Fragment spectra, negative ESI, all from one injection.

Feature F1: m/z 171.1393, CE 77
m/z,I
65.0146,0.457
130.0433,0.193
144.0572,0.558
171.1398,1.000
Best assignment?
Ion C10H19O2-, likely [M-H]- of C10H20O2; structure open. The spectrum may be mixed. RT 0.3 min.

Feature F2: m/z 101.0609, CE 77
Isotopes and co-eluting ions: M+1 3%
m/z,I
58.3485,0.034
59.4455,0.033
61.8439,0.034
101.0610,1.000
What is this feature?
The ion is C5H9O2-. This scan alone may not settle the call. RT 0.3 min.

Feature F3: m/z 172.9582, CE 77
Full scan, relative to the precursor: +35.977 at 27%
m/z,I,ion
61.0544,0.037,
63.9624,0.039,
65.0148,0.046,
76.9703,0.242,CHO2S- (CH4O3S lost)
86.9782,0.037,
131.1434,0.036,
136.9366,0.048,C2HO3S2- (2 H2O lost)
154.9476,1.000,C2H3O4S2- (H2O lost)
Best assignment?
The ion is C2H5O5S2-. This scan alone may not settle the call. RT 0.3 min.

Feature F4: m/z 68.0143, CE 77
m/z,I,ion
50.0037,0.638,C3N- (H2O lost)
50.4716,0.041,
52.8160,0.051,
61.8359,0.045,
68.0143,1.000,precursor
Annotation?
Ion C3H2NO-, likely [M-H]- of C3H3NO; structure open. This scan alone may not settle the call. RT 0.3 min.

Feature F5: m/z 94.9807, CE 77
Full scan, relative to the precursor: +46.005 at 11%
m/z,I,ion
41.9987,0.030,
68.0144,0.050,
76.9702,1.000,CHO2S- (H2O lost)
94.9808,0.536,precursor
Annotation?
Ion CH3O3S-, likely [M-H]- of CH4O3S; structure open. This scan alone may not settle the call. RT 0.3 min.
Chance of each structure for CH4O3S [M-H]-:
Methanesulfonic acid, CS(=O)(=O)O, p=0.29
C=S(=O)(O)O, p=0.05
hydroxymethanesulfinic acid, O=S(O)CO, p=0.03
not listed, p=0.63

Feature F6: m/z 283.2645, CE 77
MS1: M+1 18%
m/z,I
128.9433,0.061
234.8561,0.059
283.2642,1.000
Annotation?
Tentative composition C18H35O2-. This scan alone may not settle the call. RT 0.3 min.

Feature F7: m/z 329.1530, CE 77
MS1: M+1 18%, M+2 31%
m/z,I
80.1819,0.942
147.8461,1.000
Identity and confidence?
Tentative composition C17H26ClO4-. This scan alone may not settle the call. Some main peaks are unassigned, so the spectrum may be mixed. RT 0.3 min.

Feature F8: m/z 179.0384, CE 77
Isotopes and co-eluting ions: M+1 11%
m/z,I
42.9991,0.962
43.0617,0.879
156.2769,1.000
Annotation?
Tentative composition C6H11O4S-. This scan alone may not settle the call. Some main peaks are unassigned, so the spectrum may be mixed. RT 0.3 min.

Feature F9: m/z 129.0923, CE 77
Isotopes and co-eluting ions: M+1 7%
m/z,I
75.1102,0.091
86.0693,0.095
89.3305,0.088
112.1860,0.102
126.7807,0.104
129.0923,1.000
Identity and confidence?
The ion is C7H13O2-. This scan alone may not settle the call. RT 0.3 min.

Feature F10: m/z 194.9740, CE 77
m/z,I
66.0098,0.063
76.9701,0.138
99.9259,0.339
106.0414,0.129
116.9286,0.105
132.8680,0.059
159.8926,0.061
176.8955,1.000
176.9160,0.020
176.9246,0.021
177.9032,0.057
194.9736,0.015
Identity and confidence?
Reads as inorganic or metal-containing ion. The spectrum may be mixed. RT 0.3 min.

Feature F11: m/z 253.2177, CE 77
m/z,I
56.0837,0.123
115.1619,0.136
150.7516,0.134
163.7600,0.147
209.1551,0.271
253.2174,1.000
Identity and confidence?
The ion is C16H29O2-. This scan alone may not settle the call. The spectrum may be mixed. RT 0.3 min.

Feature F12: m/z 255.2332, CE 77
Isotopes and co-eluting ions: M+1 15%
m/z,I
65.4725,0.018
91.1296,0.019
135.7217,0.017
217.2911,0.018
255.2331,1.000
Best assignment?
The ion is C16H31O2-. This scan alone may not settle the call. RT 0.3 min.

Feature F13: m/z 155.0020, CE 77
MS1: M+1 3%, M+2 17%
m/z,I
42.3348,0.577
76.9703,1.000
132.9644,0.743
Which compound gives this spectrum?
Tentative composition C3H7O5S-. This scan alone may not settle the call. RT 0.3 min.

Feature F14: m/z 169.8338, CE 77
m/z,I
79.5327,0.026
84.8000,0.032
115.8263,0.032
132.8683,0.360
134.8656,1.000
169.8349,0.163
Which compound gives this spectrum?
Reads as inorganic or metal-containing ion. This scan alone may not settle the call. RT 0.4 min.

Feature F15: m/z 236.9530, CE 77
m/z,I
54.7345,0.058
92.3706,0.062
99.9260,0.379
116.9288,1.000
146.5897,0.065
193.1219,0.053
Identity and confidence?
Reads as inorganic or metal-containing ion. This scan alone may not settle the call. RT 0.4 min.

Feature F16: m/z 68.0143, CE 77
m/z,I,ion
48.4490,0.031,
50.0037,0.465,C3N- (H2O lost)
55.2009,0.032,
57.9745,0.032,
68.0143,1.000,precursor
Identity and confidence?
Ion C3H2NO-, likely [M-H]- of C3H3NO; structure open. RT 0.4 min.

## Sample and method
Organism or sample type: Escherichia coli
MS platform: Thermo Orbitrap Exploris 240
Strain: clinical isolate
Material: bacterial cell pellet
Dose: 4x MIC
Time: 4 h
Project: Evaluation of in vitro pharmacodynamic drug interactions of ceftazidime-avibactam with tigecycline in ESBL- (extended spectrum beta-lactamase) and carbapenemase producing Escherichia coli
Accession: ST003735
